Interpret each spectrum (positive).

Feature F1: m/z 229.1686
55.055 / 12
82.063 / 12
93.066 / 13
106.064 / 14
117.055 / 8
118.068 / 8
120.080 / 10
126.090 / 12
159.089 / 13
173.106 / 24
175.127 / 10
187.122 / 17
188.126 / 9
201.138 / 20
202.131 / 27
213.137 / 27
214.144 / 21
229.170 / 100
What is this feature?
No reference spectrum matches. Formula: undetermined. Neutral losses: C2H4 to 201.138, C3H6 to 187.122, C4H8 to 173.106. Small ions: 55.055 C4H7+. RT 1.5 min.

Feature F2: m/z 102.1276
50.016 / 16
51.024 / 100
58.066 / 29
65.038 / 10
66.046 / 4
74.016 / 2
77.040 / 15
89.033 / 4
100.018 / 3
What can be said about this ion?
Ion C6H16N+, likely [M+H]+ of C6H15N; structure open. RT 1.6 min.

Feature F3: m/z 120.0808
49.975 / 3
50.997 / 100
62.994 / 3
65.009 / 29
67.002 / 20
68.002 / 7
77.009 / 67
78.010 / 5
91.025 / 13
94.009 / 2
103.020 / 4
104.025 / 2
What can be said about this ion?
Composition C8H10N+; not identified further. This scan alone may not settle the call. Much of the strong signal is not assigned to this ion. RT 1.6 min.

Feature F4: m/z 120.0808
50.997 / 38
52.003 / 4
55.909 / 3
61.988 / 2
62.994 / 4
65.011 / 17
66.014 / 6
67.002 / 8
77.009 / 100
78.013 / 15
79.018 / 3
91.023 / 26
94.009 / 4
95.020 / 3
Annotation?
Composition C8H10N+; not identified further. This scan alone may not settle the call. Much of the strong signal is not assigned to this ion. RT 1.6 min.

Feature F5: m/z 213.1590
55.054 / 100 C4H7+
56.058 / 43
58.028 / 12 C2H4NO+
58.951 / 14
72.044 / 16 C3H6NO+
72.081 / 66 C4H10N+
83.077 / 15
84.079 / 17
85.038 / 14 C3H5N2O+
91.053 / 32 C7H7+
98.097 / 13 C6H12N+
100.072 / 12
103.052 / 24
123.976 / 13
128.056 / 11
158.073 / 17
160.119 / 11
170.088 / 15
What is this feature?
Ion formula probably C11H21N2O2+. (p = 0.57). RT 1.4 min.

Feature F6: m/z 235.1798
54.036 / 7
70.066 / 67 C4H8N+
71.071 / 6
96.078 / 9
110.061 / 100 C6H8NO+
111.062 / 13
122.087 / 6
123.090 / 8 C7H11N2+
133.075 / 20 C8H9N2+
134.086 / 44
135.092 / 41 C8H11N2+
141.064 / 6
151.087 / 10 C8H11N2O+
151.120 / 8
161.108 / 26 C10H13N2+
162.115 / 56
163.121 / 12
179.120 / 17
Annotation?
Ion formula probably C14H23N2O+. (p = 0.68). RT 1.6 min.

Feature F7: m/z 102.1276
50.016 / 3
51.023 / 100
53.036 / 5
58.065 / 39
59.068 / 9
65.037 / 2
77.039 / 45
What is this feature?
Ion C6H16N+, likely [M+H]+ of C6H15N; structure open. RT 1.5 min.

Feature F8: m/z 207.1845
55.056 / 12 C4H7+
68.048 / 13 C4H6N+
82.025 / 9
82.065 / 17 C5H8N+
95.060 / 100 C5H7N2+
96.064 / 16
109.076 / 34 C6H9N2+
110.094 / 9
118.065 / 12
123.091 / 20 C7H11N2+
124.110 / 21
136.097 / 17
137.107 / 62 C8H13N2+
149.108 / 31 C9H13N2+
150.112 / 17
151.122 / 14 C9H15N2+
164.129 / 22
207.181 / 13
Identity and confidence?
Ion C13H23N2+, likely [M+H]+ of C13H22N2; structure open. (p = 0.78). RT 1.6 min.

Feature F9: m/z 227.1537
77.040 / 8 C6H5+
82.066 / 9 C5H8N+
105.068 / 7
130.063 / 10
131.060 / 10 C8H7N2+
144.066 / 13
154.074 / 7
157.078 / 12
158.079 / 12
158.092 / 9
171.093 / 7 C11H11N2+
185.106 / 53 C12H13N2+
186.114 / 51
187.122 / 10 C12H15N2+
199.121 / 26 C13H15N2+
200.125 / 11
212.126 / 7
227.154 / 100 precursor
Best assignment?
Ion C15H19N2+, likely [M+H]+ of C15H18N2; structure open. (p = 0.74). RT 1.4 min.

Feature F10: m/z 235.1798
54.033 / 3
56.049 / 5 C3H6N+
57.034 / 3
70.066 / 54 C4H8N+
96.043 / 6 C5H6NO+
110.060 / 100 C6H8NO+
111.064 / 5
122.096 / 4 C8H12N+
133.075 / 12 C8H9N2+
134.085 / 31
135.090 / 10
137.070 / 5 C7H9N2O+
150.090 / 12 C9H12NO+
161.108 / 23 C10H13N2+
162.114 / 43
163.119 / 12
164.124 / 3
179.118 / 11 C10H15N2O+
What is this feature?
Ion formula probably C14H23N2O+. (p = 0.68). RT 1.6 min.

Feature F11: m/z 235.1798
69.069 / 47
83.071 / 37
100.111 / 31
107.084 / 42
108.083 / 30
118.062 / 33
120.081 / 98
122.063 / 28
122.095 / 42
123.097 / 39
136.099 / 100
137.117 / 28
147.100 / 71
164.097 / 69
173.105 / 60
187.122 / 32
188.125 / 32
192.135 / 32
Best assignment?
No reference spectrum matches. Formula: undetermined. Small ions: 120.081 C8H10N+, 100.111 C6H14N+, 69.069 C5H9+. RT 1.3 min.

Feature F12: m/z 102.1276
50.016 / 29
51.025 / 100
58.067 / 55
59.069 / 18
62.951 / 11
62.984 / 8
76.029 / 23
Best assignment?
Composition C6H16N+; not identified further. This scan alone may not settle the call. Much of the strong signal is not assigned to this ion. RT 1.7 min.

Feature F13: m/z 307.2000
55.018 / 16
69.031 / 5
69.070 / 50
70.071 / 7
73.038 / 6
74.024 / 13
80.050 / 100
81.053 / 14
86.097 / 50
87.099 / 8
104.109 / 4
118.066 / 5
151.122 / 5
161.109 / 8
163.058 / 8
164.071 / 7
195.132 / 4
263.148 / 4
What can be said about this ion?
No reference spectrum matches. Candidate ion formulas, none certain: C17H27N2O3+, score 0.58. Top candidate: [M+H]+ of C17H26N2O3. If C17H27N2O3+: assigned ions: 164.071 C9H10NO2+, 161.109 C10H13N2+, 151.122 C9H15N2+, 118.066 C8H8N+, 86.097 C5H12N+, 80.050 C5H6N+, 74.024 C2H4NO2+, 73.038 C2H5N2O+, 69.070 C5H9+, 55.018 C3H3O+. RT 1.3 min.

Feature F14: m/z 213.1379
54.034 / 100 C3H4N+
55.054 / 26 C4H7+
67.042 / 27
67.055 / 37 C5H7+
70.065 / 55 C4H8N+
82.065 / 26 C5H8N+
91.054 / 77 C7H7+
94.052 / 80
103.053 / 42 C8H7+
115.054 / 56 C9H7+
118.066 / 19 C8H8N+
121.075 / 58 C7H9N2+
122.083 / 33
129.070 / 21 C10H9+
141.068 / 22
154.073 / 20
156.083 / 30
181.088 / 20
Which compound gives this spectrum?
Ion C14H17N2+, likely [M+H]+ of C14H16N2; structure open. (p = 0.85). RT 1.5 min.
Candidates for C14H16N2 [M+H]+, with the chance of each: Atipamezole, CCC1(c2cnc[nH]2)Cc2ccccc2C1: 0.24; not listed: 0.76

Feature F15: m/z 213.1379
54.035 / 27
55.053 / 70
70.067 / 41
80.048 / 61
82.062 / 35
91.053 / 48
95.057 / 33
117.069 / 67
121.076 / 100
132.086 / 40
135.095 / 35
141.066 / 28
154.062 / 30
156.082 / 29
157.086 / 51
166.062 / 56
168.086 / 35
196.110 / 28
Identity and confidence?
Ion C14H17N2+, likely [M+H]+ of C14H16N2; structure open. Much of the strong signal is not assigned to this ion. RT 1.6 min.

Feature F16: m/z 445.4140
69.071 / 36 C5H9+
70.067 / 19
71.072 / 2
72.082 / 100 C4H10N+
73.085 / 4
84.082 / 10
85.088 / 2
97.063 / 2
123.115 / 2
135.116 / 2
138.128 / 9 C9H16N+
140.144 / 33 C9H18N+
141.143 / 2
173.106 / 4
179.151 / 3
187.088 / 2
200.046 / 2
200.066 / 3
What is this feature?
[M+H]+ of C29H52N2O; best candidate, uncertain: CC(C)=CCNCCCCN(CC=C(C)C)CC1C(C)=CCC2C(C)(C)C(O)CCC12C. (p = 0.62). RT 1.7 min.
Candidates for C29H52N2O [M+H]+, with the chance of each: CC(C)=CCNCCCCN(CC=C(C)C)CC1C(C)=CCC2C(C)(C)C(O)CCC12C: 0.62; not listed: 0.38

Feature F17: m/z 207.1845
55.054 / 20 C4H7+
79.057 / 18
80.048 / 15 C5H6N+
82.065 / 30 C5H8N+
91.054 / 22 C7H7+
95.060 / 49 C5H7N2+
108.077 / 16
109.073 / 23
110.099 / 14
122.085 / 15
137.108 / 36 C8H13N2+
138.106 / 17
146.047 / 13
149.106 / 100 C9H13N2+
150.112 / 14
177.137 / 26 C11H17N2+
178.148 / 25
207.182 / 12
Best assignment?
Ion formula probably C13H23N2+. (p = 0.67). RT 1.6 min.

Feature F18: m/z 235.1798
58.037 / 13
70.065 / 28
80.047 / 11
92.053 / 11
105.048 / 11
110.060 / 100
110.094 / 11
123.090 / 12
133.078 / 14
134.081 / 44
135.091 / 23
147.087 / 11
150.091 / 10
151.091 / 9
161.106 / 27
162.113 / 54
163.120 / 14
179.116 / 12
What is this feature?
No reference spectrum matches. Formula: undetermined. Small ions: 70.065 C4H8N+. RT 1.6 min.

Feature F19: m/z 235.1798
67.041 / 4
70.064 / 59 C4H8N+
96.043 / 8 C5H6NO+
107.072 / 5
108.079 / 8
110.060 / 100 C6H8NO+
111.061 / 9
122.095 / 20 C8H12N+
133.076 / 14 C8H9N2+
134.082 / 49
135.088 / 10
136.092 / 6
150.093 / 7 C9H12NO+
161.107 / 25 C10H13N2+
162.116 / 41
163.118 / 9
179.116 / 8 C10H15N2O+
180.119 / 6
Annotation?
Ion formula probably C14H23N2O+. (p = 0.68). RT 1.6 min.

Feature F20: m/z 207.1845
54.032 / 14 C3H4N+
55.055 / 8 C4H7+
81.068 / 8
82.063 / 8
83.057 / 10
83.083 / 9
93.069 / 15 C7H9+
95.059 / 100 C5H7N2+
96.063 / 20
109.082 / 8
110.093 / 15
122.094 / 15
123.094 / 23
125.035 / 11
137.108 / 50 C8H13N2+
149.108 / 10 C9H13N2+
163.120 / 16
164.127 / 18
What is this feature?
Ion C13H23N2+, likely [M+H]+ of C13H22N2; structure open. (p = 0.80). RT 1.6 min.

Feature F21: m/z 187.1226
58.064 / 19 C3H8N+
74.024 / 12
92.048 / 13 C6H6N+
102.029 / 18
105.054 / 12
115.051 / 16
117.057 / 47
118.063 / 16
131.062 / 22 C8H7N2+
144.070 / 21
145.075 / 100 C9H9N2+
146.084 / 38
156.065 / 23
157.071 / 29
158.081 / 19
159.089 / 12
171.092 / 23 C11H11N2+
187.123 / 22 precursor
What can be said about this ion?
Ion C12H15N2+, likely [M+H]+ of C12H14N2; structure open. (p = 0.79). RT 1.3 min.
Candidates for C12H14N2 [M+H]+, with the chance of each: 1-Phenyl-3-propyl-pyrazole, CCCc1ccn(-c2ccccc2)n1: 0.15; C1=CCc2nc3c(nc2C1)CCCC3 (in silico): 0.05; 3-methyl-6,7,8,9-tetrahydro-5H-pyrido[4,3-b]indole, Cc1cc2[nH]c3c(c2cn1)CCCC3: 0.05; not listed: 0.75

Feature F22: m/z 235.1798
70.066 / 79 C4H8N+
96.081 / 11 C6H10N+
106.063 / 17
108.079 / 11
109.075 / 19 C6H9N2+
110.061 / 89 C6H8NO+
111.061 / 15
133.073 / 22
134.085 / 68
135.089 / 21
149.067 / 8
150.089 / 15
151.093 / 8
161.106 / 100 C10H13N2+
162.116 / 82
163.117 / 13
179.118 / 30 C10H15N2O+
181.072 / 14
Which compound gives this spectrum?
Ion formula probably C14H23N2O+. (p = 0.68). RT 1.6 min.

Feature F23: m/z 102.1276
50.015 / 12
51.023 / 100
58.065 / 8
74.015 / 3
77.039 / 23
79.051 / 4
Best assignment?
Composition C6H16N+; not identified further. RT 1.6 min.

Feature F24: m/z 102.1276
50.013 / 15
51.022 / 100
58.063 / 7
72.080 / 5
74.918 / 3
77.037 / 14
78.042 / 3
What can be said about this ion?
Composition C6H16N+; not identified further. This scan alone may not settle the call. RT 1.5 min.

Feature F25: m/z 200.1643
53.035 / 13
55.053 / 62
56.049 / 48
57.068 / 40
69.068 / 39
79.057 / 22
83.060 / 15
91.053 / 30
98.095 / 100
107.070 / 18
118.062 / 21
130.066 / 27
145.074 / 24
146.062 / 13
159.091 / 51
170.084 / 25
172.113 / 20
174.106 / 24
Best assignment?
Ion C11H22NO2+, likely [M+H]+ of C11H21NO2; structure open. Much of the strong signal is not assigned to this ion. RT 1.3 min.

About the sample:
Source given for the study: Marine sponges, algae and tunicates
Study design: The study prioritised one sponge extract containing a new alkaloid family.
Material: marine sponge n-BuOH extract
Method: UPLC-QTOF MS/MS, Agilent 6545
Extract: n-BuOH partition of EtOH extract
Dataset: Marine Specimens Lab
